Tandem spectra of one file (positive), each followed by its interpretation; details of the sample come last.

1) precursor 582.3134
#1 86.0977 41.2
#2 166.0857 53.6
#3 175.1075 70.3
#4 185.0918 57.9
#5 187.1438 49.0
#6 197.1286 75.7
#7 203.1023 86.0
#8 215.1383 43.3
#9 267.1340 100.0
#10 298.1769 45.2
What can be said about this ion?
Likely formula C27H43N5O9 ([M+H]+, ion C27H44N5O9+). Retention 3.9 min.
Peak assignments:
166.0857 = C9H12NO2+
175.1075 = C7H15N2O3+
185.0918 = C8H13N2O3+
187.1438 = C9H19N2O2+
197.1286 = C10H17N2O2+
203.1023 = C8H15N2O4+
215.1383 = C10H19N2O3+
267.1340 = C13H19N2O4+
298.1769 = C14H24N3O4+
Ranked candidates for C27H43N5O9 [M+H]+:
0.08 CC(C)CC(N)C(=O)NC(C(=O)NC(C(=O)NC(C(=O)NC(Cc1ccccc1)C(=O)O)C(C)O)C(C)O)C(C)O (in silico)
0.05 CC(C)CC(NC(=O)C(N)C(C)O)C(=O)NC(C(=O)NC(C(=O)NC(Cc1ccccc1)C(=O)O)C(C)O)C(C)O (in silico)
0.87 not listed

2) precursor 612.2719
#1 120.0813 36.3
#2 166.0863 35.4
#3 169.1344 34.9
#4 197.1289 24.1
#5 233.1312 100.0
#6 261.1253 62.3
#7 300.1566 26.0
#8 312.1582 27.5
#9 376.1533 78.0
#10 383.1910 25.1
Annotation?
Likely formula C27H41N5O9S ([M+H]+, ion C27H42N5O9S+). Class: Carboxylic acids and derivatives. Retention 4.0 min.
Peak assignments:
120.0813 = C8H10N+
166.0863 = C9H12NO2+
169.1344 = C9H17N2O+
197.1289 = C10H17N2O2+
376.1533 = C15H26N3O6S+

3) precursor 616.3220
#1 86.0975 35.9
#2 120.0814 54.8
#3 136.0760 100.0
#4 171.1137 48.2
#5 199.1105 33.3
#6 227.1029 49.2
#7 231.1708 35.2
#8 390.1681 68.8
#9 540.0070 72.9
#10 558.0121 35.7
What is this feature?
Fragments with one fitting formula: 136.0760 C8H10NO+, 120.0814 C8H10N+. Commonly read as 136.0760 (tyrosine immonium), 120.0814 (phenylalanine immonium), though other structures fit. Retention 4.4 min.

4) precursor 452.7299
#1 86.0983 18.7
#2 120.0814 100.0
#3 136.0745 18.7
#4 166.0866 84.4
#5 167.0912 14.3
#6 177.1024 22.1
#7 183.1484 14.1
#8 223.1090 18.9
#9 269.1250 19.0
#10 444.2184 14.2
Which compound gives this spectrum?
Fragments with one fitting formula: 120.0814 C8H10N+. Commonly read as 120.0814 (phenylalanine immonium), though other structures fit. Retention 3.9 min.

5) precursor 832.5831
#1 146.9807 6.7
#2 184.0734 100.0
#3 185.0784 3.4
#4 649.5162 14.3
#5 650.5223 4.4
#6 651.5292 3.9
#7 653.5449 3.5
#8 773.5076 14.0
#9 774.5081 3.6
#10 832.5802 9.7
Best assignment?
Ion formula probably C46H84NNaO8P+. Class: Glycerophospholipids. Retention 9.6 min.
Peak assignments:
773.5076 = C43H75NaO8P+ (loss of C3H9N)
832.5802 = C46H84NNaO8P+ precursor

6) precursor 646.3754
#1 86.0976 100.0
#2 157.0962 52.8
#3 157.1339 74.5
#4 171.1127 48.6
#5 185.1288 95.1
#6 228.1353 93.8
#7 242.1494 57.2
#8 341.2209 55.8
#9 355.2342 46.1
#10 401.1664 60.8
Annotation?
Fragments with one fitting formula: 157.1339 C8H17N2O+. Retention 3.8 min.

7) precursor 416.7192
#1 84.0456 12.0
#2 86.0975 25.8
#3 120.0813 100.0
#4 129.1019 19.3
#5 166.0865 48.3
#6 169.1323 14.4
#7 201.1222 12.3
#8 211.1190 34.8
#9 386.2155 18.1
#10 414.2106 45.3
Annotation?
Fragments with one fitting formula: 120.0813 C8H10N+. Commonly read as 120.0813 (phenylalanine immonium), though other structures fit. Retention 3.7 min.

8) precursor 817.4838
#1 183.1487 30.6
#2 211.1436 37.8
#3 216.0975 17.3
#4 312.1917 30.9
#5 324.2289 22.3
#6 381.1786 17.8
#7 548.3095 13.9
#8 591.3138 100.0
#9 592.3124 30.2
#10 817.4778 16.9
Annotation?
Likely formula C40H64N8O10 ([M+H]+, ion C40H65N8O10+). Retention 4.4 min.
Peak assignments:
183.1487 = C10H19N2O+
211.1436 = C11H19N2O2+
216.0975 = C8H14N3O4+
324.2289 = C17H30N3O3+
817.4778 = C40H65N8O10+ precursor

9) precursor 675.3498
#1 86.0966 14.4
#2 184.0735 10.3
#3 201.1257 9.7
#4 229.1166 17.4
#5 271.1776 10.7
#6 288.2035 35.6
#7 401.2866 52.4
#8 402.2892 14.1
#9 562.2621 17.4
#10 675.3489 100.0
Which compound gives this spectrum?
Fragments with one fitting formula: 86.0966 C5H12N+. Retention 4.3 min.

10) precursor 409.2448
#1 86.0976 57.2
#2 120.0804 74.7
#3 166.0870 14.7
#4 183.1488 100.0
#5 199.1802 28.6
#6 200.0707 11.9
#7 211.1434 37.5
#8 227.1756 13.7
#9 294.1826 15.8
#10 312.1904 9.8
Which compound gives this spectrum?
Fragments with one fitting formula: 166.0870 C9H12NO2+, 120.0804 C8H10N+. Commonly read as 120.0804 (phenylalanine immonium), though other structures fit. Retention 4.4 min.

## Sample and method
Species: Kyphosus sandwicensis
Acquired on: maXis
Preparation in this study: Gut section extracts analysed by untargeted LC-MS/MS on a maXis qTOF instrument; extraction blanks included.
This injection: treatment: mixed Sargassum and Gracilaria diet; setting: farmed; material: stomach
Project: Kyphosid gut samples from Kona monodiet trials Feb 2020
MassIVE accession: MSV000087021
